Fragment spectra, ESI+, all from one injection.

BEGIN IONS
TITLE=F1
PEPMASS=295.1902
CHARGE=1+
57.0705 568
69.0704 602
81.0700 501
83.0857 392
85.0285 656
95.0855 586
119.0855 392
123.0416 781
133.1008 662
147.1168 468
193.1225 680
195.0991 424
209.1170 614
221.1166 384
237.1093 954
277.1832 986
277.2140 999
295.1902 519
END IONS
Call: Ion formula C17H27O4+; adduct and structure open. Retention time: 5.9 min.
Peak assignments: 57.0705 C4H9+; 69.0704 C5H9+; 81.0700 C6H9+; 83.0857 C6H11+; 85.0285 C4H5O2+; 95.0855 C7H11+; 119.0855 C9H11+; 133.1008 C10H13+; 147.1168 C11H15+; 193.1225 C12H17O2+; 209.1170 C12H17O3+ (C5H10O lost); 221.1166 C13H17O3+ (C4H10O lost); 295.1902 precursor

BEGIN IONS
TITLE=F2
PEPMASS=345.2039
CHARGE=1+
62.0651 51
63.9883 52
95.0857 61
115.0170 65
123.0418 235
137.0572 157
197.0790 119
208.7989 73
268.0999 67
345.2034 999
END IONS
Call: Best ion formula, uncertain: C19H30NaO4+. Retention time: 5.7 min.
Ranked candidates for C19H30O4 [M+Na]+: Rapanone, CCCCCCCCCCCCCC1=C(O)C(=O)C=C(O)C1=O, p=16%; dodecyl 3,4-dihydroxybenzoate, CCCCCCCCCCCCOC(=O)c1ccc(O)c(O)c1, p=8%; dodecyl 2,6-dihydroxybenzoate, CCCCCCCCCCCCOC(=O)c1c(O)cccc1O, p=7%; decyl 3,4-dimethoxybenzoate, CCCCCCCCCCOC(=O)c1ccc(OC)c(OC)c1, p=6%; O=C(O)CCCCCCCCCCCCc1ccc(O)c(O)c1 (in silico), p=5%; other, p=58%
Peak assignments: 95.0857 C7H11+; 123.0418 C5H8NaO2+; 137.0572 C6H10NaO2+; 197.0790 C8H14NaO4+; 345.2034 precursor

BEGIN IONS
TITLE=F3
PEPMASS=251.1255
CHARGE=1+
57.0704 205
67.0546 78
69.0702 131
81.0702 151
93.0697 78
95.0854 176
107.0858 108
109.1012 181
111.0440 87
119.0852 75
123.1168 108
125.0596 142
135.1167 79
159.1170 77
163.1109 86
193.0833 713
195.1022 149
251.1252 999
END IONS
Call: Best ion formula, uncertain: C12H20NaO4+. Retention time: 5.6 min.
Peak assignments: 57.0704 C4H9+; 67.0546 C5H7+; 69.0702 C5H9+; 81.0702 C6H9+; 93.0697 C7H9+; 95.0854 C7H11+; 107.0858 C8H11+; 109.1012 C8H13+; 111.0440 C6H7O2+; 119.0852 C9H11+; 123.1168 C9H15+; 125.0596 C7H9O2+; 135.1167 C10H15+; 159.1170 C12H15+ (H5NaO4 lost); 163.1109 C11H15O+ (CH5NaO3 lost); 193.0833 C9H14NaO3+ (C3H6O lost); 195.1022 C11H15O3+ (CH5NaO lost); 251.1252 precursor

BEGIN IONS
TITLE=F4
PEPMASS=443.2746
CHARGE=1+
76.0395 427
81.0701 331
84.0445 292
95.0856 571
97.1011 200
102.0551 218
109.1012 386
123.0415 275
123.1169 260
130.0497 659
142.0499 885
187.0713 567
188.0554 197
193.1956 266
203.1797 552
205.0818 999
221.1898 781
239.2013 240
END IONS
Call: C22H39N2O7+; most likely C22H38N2O7 as [M+H]+. No structure assigned. Likely class: Carboxylic acids and derivatives. Retention time: 5.2 min.
Peak assignments: 76.0395 C2H6NO2+; 81.0701 C6H9+; 84.0445 C4H6NO+; 95.0856 C7H11+; 97.1011 C7H13+; 102.0551 C4H8NO2+; 109.1012 C8H13+; 123.1169 C9H15+; 130.0497 C5H8NO3+; 142.0499 C6H8NO3+; 187.0713 C7H11N2O4+; 188.0554 C7H10NO5+; 193.1956 C14H25+; 203.1797 C15H23+; 205.0818 C7H13N2O5+; 221.1898 C15H25O+; 239.2013 C15H27O2+

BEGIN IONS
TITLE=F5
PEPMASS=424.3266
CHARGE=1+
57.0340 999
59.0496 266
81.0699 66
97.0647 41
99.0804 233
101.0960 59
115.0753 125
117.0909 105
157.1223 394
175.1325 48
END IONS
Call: [M+NH4]+ of C21H42O7; best candidate, uncertain: C=CCOCC(C)OCC(C)OCC(C)OCC(C)OCC(C)OCC(C)O. Likely class: Organooxygen compounds. Retention time: 5.2 min.
Ranked candidates for C21H42O7 [M+NH4]+: C=CCOCC(C)OCC(C)OCC(C)OCC(C)OCC(C)OCC(C)O, p=61%; C=CCOC(C)COC(C)COC(C)COC(C)COC(C)COC(C)CO (in silico), p=3%; other, p=36%
Peak assignments: 57.0340 C3H5O+; 59.0496 C3H7O+; 81.0699 C6H9+; 97.0647 C6H9O+; 99.0804 C6H11O+; 101.0960 C6H13O+; 115.0753 C6H11O2+; 117.0909 C6H13O2+; 157.1223 C9H17O2+; 175.1325 C9H19O3+

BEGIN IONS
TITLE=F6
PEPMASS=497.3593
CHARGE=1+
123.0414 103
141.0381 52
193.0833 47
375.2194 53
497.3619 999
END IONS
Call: Best ion formula, uncertain: C30H50NaO4+. Retention time: 5.9 min.
Peak assignments: 123.0414 C5H8NaO2+; 193.0833 C9H14NaO3+; 497.3619 precursor

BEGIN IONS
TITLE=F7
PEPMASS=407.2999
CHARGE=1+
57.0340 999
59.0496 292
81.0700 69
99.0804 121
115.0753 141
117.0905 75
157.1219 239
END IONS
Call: [M+H]+ of C21H42O7; best candidate, uncertain: C=CCOCC(C)OCC(C)OCC(C)OCC(C)OCC(C)OCC(C)O. Likely class: Organooxygen compounds. Retention time: 5.2 min.
Ranked candidates for C21H42O7 [M+H]+: C=CCOCC(C)OCC(C)OCC(C)OCC(C)OCC(C)OCC(C)O, p=54%; other, p=46%
Peak assignments: 57.0340 C3H5O+; 59.0496 C3H7O+; 81.0700 C6H9+; 99.0804 C6H11O+; 115.0753 C6H11O2+; 117.0905 C6H13O2+; 157.1219 C9H17O2+

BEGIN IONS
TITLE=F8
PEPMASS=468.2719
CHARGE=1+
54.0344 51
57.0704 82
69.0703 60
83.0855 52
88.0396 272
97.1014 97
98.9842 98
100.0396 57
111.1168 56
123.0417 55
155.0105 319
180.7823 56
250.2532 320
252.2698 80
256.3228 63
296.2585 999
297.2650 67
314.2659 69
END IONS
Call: Tentatively the lipid LPS O-15:1 (C21H42NO8P, [M+H]+). Retention time: 5.9 min.
Peak assignments: 54.0344 C3H4N+; 57.0704 C4H9+; 69.0703 C5H9+; 83.0855 C6H11+; 88.0396 C3H6NO2+; 97.1014 C7H13+; 98.9842 H4O4P+; 100.0396 C4H6NO2+; 111.1168 C8H15+; 155.0105 C3H8O5P+; 250.2532 C17H32N+; 296.2585 C18H34NO2+

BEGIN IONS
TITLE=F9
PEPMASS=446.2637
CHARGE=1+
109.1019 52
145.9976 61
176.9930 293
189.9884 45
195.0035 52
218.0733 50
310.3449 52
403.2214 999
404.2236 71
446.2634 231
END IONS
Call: Tentatively the lipid LPE O-15:1 (C20H42NO6P, [M+Na]+). Retention time: 6.0 min.
Peak assignments: 109.1019 C8H13+; 145.9976 C2H6NNaO3P+; 176.9930 C3H7NaO5P+; 189.9884 C3H6NNaO5P+; 195.0035 C3H9NaO6P+; 403.2214 C18H37NaO6P+ (C2H5N lost); 446.2634 precursor

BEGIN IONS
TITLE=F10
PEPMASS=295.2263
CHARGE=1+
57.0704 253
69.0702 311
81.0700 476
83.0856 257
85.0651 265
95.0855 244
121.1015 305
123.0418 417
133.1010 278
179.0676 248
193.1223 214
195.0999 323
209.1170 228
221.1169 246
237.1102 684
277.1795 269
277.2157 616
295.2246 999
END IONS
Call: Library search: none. No formula scored well. Losses from the precursor: H2O to 277.2157. Small ions: 133.1010 C10H13+, 121.1015 C9H13+, 95.0855 C7H11+, 85.0651 C5H9O+, 83.0856 C6H11+, 81.0700 C6H9+, 69.0702 C5H9+, 57.0704 C4H9+. Retention time: 5.9 min.

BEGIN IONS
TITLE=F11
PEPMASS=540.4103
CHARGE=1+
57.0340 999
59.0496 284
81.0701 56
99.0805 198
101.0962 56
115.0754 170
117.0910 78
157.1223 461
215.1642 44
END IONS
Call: C27H58NO9+; most likely C27H54O9 as [M+NH4]+. No structure assigned. Likely class: Organooxygen compounds. Retention time: 5.9 min.
Ranked candidates for C27H54O9 [M+NH4]+: C=CCOCC(C)OCC(C)OCC(C)OCC(C)OCC(C)OCC(C)OCC(C)OCC(C)O (in silico), p=19%; C=CCOC(C)COC(C)COC(C)COC(C)COC(C)COC(C)COC(C)COC(C)CO (in silico), p=3%; other, p=78%
Peak assignments: 57.0340 C3H5O+; 59.0496 C3H7O+; 81.0701 C6H9+; 99.0805 C6H11O+; 101.0962 C6H13O+; 115.0754 C6H11O2+; 117.0910 C6H13O2+; 157.1223 C9H17O2+; 215.1642 C12H23O3+

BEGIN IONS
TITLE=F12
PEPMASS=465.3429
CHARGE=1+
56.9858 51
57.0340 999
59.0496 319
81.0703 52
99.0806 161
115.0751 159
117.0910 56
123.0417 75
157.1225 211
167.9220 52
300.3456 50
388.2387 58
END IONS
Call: C24H49O8+; most likely C24H48O8 as [M+H]+. No structure assigned. Likely class: Organooxygen compounds. Retention time: 5.6 min.
Ranked candidates: C=CCOCC(C)OCC(C)OCC(C)OCC(C)OCC(C)OCC(C)OCC(C)O as [M+H]+ (in silico), p=16%; PPG (8), CC(O)COC(C)COC(C)COC(C)COC(C)COC(C)COC(C)COC(C)CO as [M+H-H2O]+, p=10%; other, p=74%
Peak assignments: 57.0340 C3H5O+; 59.0496 C3H7O+; 81.0703 C6H9+; 99.0806 C6H11O+; 115.0751 C6H11O2+; 117.0910 C6H13O2+; 157.1225 C9H17O2+

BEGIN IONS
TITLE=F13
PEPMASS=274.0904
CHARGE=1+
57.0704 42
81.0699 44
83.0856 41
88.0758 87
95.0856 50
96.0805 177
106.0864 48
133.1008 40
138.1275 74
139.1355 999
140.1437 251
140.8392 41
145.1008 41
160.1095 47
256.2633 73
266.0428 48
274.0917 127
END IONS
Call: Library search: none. No formula scored well. Small ions: 96.0805 C6H10N+, 88.0758 C4H10NO+. Retention time: 5.7 min.

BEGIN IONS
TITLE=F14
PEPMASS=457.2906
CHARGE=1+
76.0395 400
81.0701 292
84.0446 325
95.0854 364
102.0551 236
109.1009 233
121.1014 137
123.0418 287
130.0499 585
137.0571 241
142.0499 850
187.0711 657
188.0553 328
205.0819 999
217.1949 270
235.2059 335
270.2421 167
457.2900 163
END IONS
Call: Best ion formula, uncertain: C23H41N2O7+. Retention time: 5.4 min.
Peak assignments: 76.0395 C2H6NO2+; 81.0701 C6H9+; 84.0446 C4H6NO+; 95.0854 C7H11+; 102.0551 C4H8NO2+; 109.1009 C8H13+; 121.1014 C9H13+; 130.0499 C5H8NO3+; 142.0499 C6H8NO3+; 187.0711 C7H11N2O4+; 188.0553 C7H10NO5+; 205.0819 C7H13N2O5+; 217.1949 C16H25+; 235.2059 C16H27O+; 270.2421 C16H32NO2+; 457.2900 precursor

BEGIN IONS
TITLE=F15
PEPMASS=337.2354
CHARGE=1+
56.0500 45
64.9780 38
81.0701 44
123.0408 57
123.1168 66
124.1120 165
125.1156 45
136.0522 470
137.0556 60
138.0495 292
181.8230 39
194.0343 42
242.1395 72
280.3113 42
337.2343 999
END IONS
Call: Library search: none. No formula scored well. Small ions: 124.1120 C8H14N+, 123.1168 C9H15+, 81.0701 C6H9+, 56.0500 C3H6N+. Retention time: 5.3 min.

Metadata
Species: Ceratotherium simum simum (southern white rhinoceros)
MS platform: Q Exactive
Sample metadata: method: C18 reverse phase, positive ESI, Q Exactive; material: feces; extract: methanol-water (1:1); latitude and longitude as deposited: 32.88 N, 117.23 W; health: healthy; setting: zoo; sex: female
Project: SD Zoo - Rhino fecal samples 2019
Tags: Rhino, fecal
